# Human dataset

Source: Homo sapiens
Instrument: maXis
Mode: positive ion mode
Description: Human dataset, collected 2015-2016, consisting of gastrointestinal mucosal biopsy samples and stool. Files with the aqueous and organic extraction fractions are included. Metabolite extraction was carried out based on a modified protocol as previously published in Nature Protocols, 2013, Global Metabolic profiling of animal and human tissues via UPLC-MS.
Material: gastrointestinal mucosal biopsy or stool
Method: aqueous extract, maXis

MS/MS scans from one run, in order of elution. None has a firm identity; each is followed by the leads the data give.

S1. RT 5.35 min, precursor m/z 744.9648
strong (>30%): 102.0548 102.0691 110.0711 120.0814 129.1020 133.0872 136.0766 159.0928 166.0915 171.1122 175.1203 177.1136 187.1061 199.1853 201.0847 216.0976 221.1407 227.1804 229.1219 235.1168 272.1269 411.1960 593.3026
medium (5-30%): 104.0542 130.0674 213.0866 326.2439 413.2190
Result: Small ions: 102.0548 C4H8NO2+.

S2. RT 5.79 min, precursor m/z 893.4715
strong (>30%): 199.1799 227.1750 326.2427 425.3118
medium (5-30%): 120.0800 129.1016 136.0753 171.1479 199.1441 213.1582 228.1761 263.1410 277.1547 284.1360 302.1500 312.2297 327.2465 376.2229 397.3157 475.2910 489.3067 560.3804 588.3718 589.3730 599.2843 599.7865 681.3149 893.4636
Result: Small ions: 136.0753 C8H10NO+. Commonly read as 136.0753 (tyrosine immonium), though other structures fit.

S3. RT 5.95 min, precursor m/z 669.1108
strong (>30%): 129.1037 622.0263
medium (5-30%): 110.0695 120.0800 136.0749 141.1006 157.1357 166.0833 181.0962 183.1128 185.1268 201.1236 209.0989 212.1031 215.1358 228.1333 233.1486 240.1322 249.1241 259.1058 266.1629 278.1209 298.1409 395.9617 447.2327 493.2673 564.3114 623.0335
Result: No annotation.

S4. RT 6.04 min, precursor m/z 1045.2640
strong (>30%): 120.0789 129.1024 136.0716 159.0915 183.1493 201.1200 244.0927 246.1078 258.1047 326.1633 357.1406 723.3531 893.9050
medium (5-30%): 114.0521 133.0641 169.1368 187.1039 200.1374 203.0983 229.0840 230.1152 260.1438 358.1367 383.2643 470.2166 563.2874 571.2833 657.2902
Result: Unassigned.

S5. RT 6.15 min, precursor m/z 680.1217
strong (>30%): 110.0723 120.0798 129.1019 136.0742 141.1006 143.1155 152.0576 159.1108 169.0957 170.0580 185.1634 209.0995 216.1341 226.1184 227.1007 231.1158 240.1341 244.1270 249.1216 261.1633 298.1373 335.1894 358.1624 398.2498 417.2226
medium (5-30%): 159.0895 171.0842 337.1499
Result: No confident match or formula.

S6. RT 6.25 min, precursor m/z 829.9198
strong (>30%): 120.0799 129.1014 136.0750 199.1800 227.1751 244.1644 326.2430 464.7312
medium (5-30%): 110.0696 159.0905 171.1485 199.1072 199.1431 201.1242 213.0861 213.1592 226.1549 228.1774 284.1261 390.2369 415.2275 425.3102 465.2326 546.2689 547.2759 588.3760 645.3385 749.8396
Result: Small ions: 171.1485 C9H19N2O+, 159.0905 C10H11N2+, 136.0750 C8H10NO+. Commonly read as 159.0905 (tryptophan immonium), 136.0750 (tyrosine immonium), though other structures fit.

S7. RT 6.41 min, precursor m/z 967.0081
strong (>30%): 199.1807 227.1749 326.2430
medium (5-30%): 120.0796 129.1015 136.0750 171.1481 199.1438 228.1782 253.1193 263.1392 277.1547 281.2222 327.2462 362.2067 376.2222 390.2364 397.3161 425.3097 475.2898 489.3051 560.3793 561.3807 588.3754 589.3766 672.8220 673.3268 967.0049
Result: Small ions: 136.0750 C8H10NO+. Commonly read as 136.0750 (tyrosine immonium), though other structures fit.

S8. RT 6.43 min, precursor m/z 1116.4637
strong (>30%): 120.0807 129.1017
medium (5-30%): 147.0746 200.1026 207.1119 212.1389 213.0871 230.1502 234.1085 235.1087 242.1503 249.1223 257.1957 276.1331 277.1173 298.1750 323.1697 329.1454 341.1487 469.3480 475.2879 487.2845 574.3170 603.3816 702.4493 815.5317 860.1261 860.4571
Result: No annotation.

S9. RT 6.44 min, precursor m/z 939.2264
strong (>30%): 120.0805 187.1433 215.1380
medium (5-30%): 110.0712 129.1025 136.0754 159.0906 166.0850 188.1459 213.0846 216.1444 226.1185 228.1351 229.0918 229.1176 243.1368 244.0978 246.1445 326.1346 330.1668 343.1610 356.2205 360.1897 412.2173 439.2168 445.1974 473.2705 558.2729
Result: Small ions: 159.0906 C10H11N2+, 136.0754 C8H10NO+. Commonly read as 159.0906 (tryptophan immonium), 136.0754 (tyrosine immonium), though other structures fit.

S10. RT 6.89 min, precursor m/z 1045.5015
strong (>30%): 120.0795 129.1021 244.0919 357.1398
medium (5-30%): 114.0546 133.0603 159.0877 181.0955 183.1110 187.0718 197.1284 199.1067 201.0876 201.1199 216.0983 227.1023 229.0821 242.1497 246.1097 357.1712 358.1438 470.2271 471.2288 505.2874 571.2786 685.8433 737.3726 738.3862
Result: Small ions: 114.0546 C5H8NO2+.

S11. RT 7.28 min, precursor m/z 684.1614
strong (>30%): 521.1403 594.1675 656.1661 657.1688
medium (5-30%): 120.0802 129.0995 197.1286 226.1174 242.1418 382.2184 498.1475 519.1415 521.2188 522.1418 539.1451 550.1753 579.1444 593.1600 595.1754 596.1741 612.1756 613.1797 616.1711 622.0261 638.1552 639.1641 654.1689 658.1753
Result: Losses from the precursor: CO to 656.1661, CH2O2 to 638.1552.

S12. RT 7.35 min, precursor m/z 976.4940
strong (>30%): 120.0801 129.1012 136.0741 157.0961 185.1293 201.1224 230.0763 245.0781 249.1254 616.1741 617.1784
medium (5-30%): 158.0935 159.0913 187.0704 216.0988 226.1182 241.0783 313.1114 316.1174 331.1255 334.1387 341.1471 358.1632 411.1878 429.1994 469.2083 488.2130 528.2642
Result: Small ions: 159.0913 C10H11N2+. Commonly read as 159.0913 (tryptophan immonium), though other structures fit.

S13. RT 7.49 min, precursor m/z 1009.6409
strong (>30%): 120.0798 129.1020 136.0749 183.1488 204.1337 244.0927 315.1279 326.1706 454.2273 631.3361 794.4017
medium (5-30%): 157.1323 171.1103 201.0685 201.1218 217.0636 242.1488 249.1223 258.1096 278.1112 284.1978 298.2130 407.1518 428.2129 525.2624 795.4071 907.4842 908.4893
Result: Not annotated.

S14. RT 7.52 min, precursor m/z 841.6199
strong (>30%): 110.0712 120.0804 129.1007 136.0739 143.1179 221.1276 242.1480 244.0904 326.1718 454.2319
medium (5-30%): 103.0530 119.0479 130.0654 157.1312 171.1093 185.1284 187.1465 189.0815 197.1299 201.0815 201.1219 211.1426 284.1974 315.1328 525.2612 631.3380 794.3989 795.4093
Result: Small ions: 143.1179 C7H15N2O+, 103.0530 C8H7+.

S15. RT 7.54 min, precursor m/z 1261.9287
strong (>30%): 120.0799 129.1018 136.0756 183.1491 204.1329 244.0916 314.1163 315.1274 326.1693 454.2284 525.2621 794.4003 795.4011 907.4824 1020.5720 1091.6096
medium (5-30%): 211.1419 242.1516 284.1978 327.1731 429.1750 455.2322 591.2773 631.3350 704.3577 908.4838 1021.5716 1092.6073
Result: Small ions: 136.0756 C8H10NO+. Commonly read as 136.0756 (tyrosine immonium), though other structures fit.

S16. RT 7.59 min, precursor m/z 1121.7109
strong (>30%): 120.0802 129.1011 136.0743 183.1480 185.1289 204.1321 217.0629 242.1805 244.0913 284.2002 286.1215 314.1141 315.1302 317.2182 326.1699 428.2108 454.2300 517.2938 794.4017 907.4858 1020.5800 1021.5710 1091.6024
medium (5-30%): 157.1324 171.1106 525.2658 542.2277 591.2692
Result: Unassigned.

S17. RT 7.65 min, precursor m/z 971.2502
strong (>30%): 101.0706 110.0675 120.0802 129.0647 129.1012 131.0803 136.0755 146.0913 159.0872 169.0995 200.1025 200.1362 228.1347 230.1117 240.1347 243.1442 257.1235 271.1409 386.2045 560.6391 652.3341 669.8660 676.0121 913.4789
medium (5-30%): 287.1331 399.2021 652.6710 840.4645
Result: Small ions: 169.0995 C13H13+, 146.0913 C5H12N3O2+, 136.0755 C8H10NO+, 131.0803 C5H11N2O2+, 129.0647 C5H9N2O2+, 101.0706 C4H9N2O+. Commonly read as 136.0755 (tyrosine immonium), though other structures fit.

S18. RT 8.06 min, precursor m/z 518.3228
strong (>30%): 184.0729 [C5H15NO4P+]
medium (5-30%): 104.1063 [C5H14NO+] 146.9803 164.9872 180.9054 183.1554 185.0774 210.9896 213.0127 218.9897 230.8867 237.9715 286.9098 341.2372 446.7950 457.2304 516.3070
weak (<5%): 99.8577 124.9985 [C2H6O4P+] 125.0963 [C8H13O+] 156.0726 169.9828 171.1147 183.9930 204.0716 322.9585 325.9913 453.1747
Result: A weak lead: LPC 18:3, C26H48NO7P, [M+H]+. (p = 0.69)

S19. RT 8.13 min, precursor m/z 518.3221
strong (>30%): 184.0725 [C5H15NO4P+]
medium (5-30%): 104.1053 163.0118 185.0750 258.1031 479.2126 500.3111 [C26H47NO6P+] 518.3254 [C26H49NO7P+ precursor]
weak (<5%): 104.0888 124.0803 124.9985 138.1413 138.9719 146.9835 184.1116 187.1557 189.0887 237.0741 240.0983 253.2878 261.2211 271.9717 335.2515 337.1972 347.7358 367.7845 431.0788 433.1283
Result: A weak lead: LPC 18:3, C26H48NO7P, [M+H]+. (p = 0.56)
